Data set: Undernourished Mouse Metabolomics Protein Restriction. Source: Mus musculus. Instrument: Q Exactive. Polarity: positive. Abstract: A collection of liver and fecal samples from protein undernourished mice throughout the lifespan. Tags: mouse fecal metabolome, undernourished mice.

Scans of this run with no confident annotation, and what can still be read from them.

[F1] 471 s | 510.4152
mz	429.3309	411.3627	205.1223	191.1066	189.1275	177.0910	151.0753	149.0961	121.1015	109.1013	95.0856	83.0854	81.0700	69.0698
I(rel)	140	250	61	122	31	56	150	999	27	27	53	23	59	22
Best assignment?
Tentative formulas, best first: C30H56NO5+, score 0.54. If C30H56NO5+: assigned ions: 411.3627 C29H47O+, 205.1223 C13H17O2+, 191.1066 C12H15O2+, 177.0910 C11H13O2+, 151.0753 C9H11O2+, 149.0961 C10H13O+, 95.0856 C7H11+, 81.0700 C6H9+. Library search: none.

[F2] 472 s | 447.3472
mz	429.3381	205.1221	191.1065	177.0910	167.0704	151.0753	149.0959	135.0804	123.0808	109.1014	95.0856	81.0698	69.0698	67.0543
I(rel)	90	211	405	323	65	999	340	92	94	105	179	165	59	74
ion	C28H45O3+ loss of H2O	C13H17O2+	C12H15O2+	C11H13O2+	C9H11O3+	C9H11O2+	C10H13O+	C9H11O+	C8H11O+	C8H13+	C7H11+	C6H9+	C5H9+	C5H7+
Annotation?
[M+H]+ of C28H46O4; a weak lead is 13'-Carboxy-gamma-tocopherol, Cc1c(O)cc2c(c1C)OC(C)(CCCC(C)CCCC(C)CCCC(C)C(=O)O)CC2 or something close to it. Likely class: Prenol lipids. Estimated probability 0.57.
Candidates for C28H46O4 [M+H]+, with the chance of each: 13'-Carboxy-gamma-tocopherol, Cc1c(O)cc2c(c1C)OC(C)(CCCC(C)CCCC(C)CCCC(C)C(=O)O)CC2, p=57%; CC1=C(C)C(=O)C(CCC(C)CCCC(C)CCCC(C)CCCC(C)C(=O)O)=CC1=O, p=7%; COc1cc(C)c2c(c1)CCC(C)(CCCC(C)CCCC(C)CCCC(C)C(=O)O)O2, p=3%; something else, p=33%

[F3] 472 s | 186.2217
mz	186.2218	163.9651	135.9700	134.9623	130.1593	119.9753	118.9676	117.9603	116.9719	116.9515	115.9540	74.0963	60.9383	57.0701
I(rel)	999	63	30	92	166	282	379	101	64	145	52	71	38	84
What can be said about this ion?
The ion is C12H28N+.

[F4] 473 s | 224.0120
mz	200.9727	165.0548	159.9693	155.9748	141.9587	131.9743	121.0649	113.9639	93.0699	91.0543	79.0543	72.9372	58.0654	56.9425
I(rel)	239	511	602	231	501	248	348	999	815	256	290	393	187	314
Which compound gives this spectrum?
Likely inorganic or metal-containing ion. Estimated probability 0.80.

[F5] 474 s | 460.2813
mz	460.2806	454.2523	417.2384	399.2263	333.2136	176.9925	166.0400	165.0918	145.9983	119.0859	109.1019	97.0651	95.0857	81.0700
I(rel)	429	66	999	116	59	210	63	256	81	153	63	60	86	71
ion	C21H44NNaO6P+ precursor	-	C19H39NaO6P+ loss of C2H5N	C19H37NaO5P+ loss of C2H7NO	-	C3H7NaO5P+	-	C10H13O2+	C2H6NNaO3P+	C9H11+	C8H13+	C6H9O+	C7H11+	C6H9+
Identity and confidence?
Likely formula C21H44NO6P ([M+Na]+, ion C21H44NNaO6P+). Estimated probability 0.97.

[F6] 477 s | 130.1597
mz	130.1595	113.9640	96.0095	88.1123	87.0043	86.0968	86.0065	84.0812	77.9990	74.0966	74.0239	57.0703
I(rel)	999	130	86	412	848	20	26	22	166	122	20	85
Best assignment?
The ion is C8H20N+. Possibly formed in the source.

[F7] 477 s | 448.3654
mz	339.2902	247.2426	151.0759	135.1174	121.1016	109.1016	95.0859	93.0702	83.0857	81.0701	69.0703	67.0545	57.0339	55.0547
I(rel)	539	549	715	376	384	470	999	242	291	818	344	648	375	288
ion	C21H39O3+	-	C9H11O2+	C10H15+	C9H13+	C8H13+	C7H11+	C7H9+	C6H11+	C6H9+	C5H9+	C5H7+	C3H5O+	C4H7+
Which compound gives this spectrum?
[M+NH4]+ of C24H46O6; a weak lead is Diglyceryl monooleate, CCCCCCCCC=CCCCCCCCC(=O)OCC(O)COCC(O)CO or something close to it. This scan alone may not settle the call. Estimated probability 0.51.
Candidates for C24H46O6 [M+NH4]+, with the chance of each: Diglyceryl monooleate, CCCCCCCCC=CCCCCCCCC(=O)OCC(O)COCC(O)CO, p=23%; [2-(2,3-dihydroxypropoxy)-3-hydroxypropyl] octadec-9-enoate, CCCCCCCCC=CCCCCCCCC(=O)OCC(CO)OCC(O)CO, p=7%; CCCCCCCCC=CCCCCCCCC(=O)OC(CO)COCC(O)CO, p=5%; something else, p=65%

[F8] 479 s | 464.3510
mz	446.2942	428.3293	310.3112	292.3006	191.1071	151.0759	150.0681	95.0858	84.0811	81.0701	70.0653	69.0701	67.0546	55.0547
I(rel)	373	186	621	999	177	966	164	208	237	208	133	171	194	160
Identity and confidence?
Precursor loses 2 H2O to 428.3293. By mass alone: 84.0811 C5H10N+, 70.0653 C4H8N+, 69.0701 C5H9+, 55.0547 C4H7+. Often a marker: 84.0811 (lysine or pipecolate immonium); isomers are possible. Tentative formulas, best first: C31H46NO2+, score 0.11. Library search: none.
